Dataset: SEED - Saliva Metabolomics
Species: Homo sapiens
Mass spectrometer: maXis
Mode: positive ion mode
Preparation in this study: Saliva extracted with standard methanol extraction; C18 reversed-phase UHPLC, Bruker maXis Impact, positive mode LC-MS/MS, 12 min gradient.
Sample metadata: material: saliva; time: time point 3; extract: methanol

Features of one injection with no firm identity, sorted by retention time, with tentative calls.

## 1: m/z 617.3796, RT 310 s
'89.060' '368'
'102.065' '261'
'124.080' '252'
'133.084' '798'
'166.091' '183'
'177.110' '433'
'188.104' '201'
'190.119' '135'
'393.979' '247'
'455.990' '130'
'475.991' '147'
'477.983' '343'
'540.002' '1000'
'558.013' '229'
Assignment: By mass alone: 102.065 C3H8N3O+, 89.060 C4H9O2+. No formula scored well. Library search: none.

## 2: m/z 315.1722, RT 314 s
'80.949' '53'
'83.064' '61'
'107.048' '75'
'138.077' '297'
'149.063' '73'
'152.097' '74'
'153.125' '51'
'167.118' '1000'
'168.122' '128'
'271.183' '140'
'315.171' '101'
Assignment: Losses from the precursor: CO2 to 271.183. By mass alone: 167.118 C9H15N2O+. Ranked ion formulas (unconfirmed): C15H27N2O3S+ 0.09. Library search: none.

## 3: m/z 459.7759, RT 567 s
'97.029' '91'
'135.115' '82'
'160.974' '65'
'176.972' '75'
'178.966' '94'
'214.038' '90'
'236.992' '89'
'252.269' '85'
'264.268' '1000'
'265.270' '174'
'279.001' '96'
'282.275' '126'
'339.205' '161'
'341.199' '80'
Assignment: By mass alone: 97.029 C5H5O2+. No formula scored well. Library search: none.

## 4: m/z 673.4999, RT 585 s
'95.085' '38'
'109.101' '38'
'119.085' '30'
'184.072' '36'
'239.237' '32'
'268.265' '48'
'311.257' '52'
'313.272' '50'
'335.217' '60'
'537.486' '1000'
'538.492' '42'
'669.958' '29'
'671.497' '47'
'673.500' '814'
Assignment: Ranked ion formulas (unconfirmed): C39H70NaO7+ 0.14. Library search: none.

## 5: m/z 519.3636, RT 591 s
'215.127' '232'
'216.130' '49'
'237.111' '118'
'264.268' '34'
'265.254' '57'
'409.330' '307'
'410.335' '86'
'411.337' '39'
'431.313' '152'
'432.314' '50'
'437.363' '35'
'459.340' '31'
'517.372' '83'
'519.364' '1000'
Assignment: Ion formula probably C29H52NaO6+.
Annotated peaks: 215.127 C11H19O4+; 237.111 C13H17O4+; 437.363 C27H49O4+ (C2H3NaO2 lost); 519.364 C29H52NaO6+ (precursor)

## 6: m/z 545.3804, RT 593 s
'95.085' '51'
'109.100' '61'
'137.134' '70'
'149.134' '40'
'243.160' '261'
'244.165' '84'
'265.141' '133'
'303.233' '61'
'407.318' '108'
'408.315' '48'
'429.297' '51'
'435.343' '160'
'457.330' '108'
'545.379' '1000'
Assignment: Ion formula probably C31H54NaO6+.
Annotated peaks: 95.085 C7H11+; 109.100 C8H13+; 243.160 C13H23O4+; 303.233 C20H31O2+; 429.297 C25H42NaO4+; 545.379 C31H54NaO6+ (precursor)

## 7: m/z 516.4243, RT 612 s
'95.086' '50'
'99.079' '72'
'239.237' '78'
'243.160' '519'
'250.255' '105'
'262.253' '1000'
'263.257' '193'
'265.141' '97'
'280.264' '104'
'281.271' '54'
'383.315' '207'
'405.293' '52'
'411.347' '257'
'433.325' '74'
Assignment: Ion formula probably C29H58NO6+.
Annotated peaks: 95.086 C7H11+; 239.237 C16H31O+; 243.160 C13H23O4+; 262.253 C18H32N+; 265.141 C15H21O4+; 280.264 C18H34NO+; 383.315 C23H43O4+; 411.347 C25H47O4+

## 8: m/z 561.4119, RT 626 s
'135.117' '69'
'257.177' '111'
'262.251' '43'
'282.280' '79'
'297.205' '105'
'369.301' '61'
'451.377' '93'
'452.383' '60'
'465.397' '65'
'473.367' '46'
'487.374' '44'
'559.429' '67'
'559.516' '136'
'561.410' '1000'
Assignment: By mass alone: 135.117 C10H15+. No formula scored well. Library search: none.

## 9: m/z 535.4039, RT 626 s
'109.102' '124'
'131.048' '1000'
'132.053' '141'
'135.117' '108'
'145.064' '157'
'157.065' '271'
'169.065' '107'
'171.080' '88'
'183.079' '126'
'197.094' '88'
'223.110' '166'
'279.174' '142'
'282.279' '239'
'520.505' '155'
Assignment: By mass alone: 135.117 C10H15+, 109.102 C8H13+. No formula scored well. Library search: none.

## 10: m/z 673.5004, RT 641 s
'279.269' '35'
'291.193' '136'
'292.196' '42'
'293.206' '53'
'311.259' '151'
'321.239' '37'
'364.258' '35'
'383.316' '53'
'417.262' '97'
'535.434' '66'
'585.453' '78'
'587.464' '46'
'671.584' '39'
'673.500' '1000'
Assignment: Ion formula probably C41H69O7+.
Annotated peaks: 279.269 C19H35O+; 291.193 C18H27O3+; 311.259 C19H35O3+; 321.239 C20H33O3+; 364.258 C22H36O4+•; 383.316 C23H43O4+; 417.262 C25H37O5+; 535.434 C33H59O5+; 585.453 C37H61O5+ (C4H8O2 lost); 587.464 C37H63O5+ (C4H6O2 lost); 673.500 C41H69O7+ (precursor)

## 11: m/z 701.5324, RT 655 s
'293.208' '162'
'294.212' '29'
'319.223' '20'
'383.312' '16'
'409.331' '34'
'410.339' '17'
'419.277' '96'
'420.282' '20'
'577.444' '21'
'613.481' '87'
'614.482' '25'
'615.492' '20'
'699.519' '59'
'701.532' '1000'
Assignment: Ion formula probably C41H74NaO7+.
Annotated peaks: 293.208 C16H30NaO3+; 319.223 C18H32NaO3+; 383.312 C21H44NaO4+; 409.331 C25H45O4+; 615.492 C37H68NaO5+ (C4H6O2 lost); 701.532 C41H74NaO7+ (precursor)

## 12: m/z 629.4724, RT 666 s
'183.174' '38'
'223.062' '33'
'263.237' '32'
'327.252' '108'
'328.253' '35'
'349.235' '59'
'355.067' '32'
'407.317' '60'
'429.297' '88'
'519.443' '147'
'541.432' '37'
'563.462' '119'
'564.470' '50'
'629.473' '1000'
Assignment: Ion formula C37H66NaO6+; adduct and structure open.
Annotated peaks: 183.174 C12H23O+; 263.237 C18H31O+; 327.252 C19H35O4+; 429.297 C25H42NaO4+; 629.473 C37H66NaO6+ (precursor)

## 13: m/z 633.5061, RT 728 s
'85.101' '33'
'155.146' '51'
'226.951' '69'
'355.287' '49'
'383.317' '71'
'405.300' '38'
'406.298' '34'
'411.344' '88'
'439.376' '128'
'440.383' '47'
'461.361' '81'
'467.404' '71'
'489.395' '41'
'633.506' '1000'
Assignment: C37H70NaO6+; most likely C37H70O6 as [M+Na]+. No structure assigned. This scan alone may not settle the call.
Annotated peaks: 85.101 C6H13+; 461.361 C27H50NaO4+; 467.404 C27H56NaO4+; 633.506 C37H70NaO6+ (precursor)
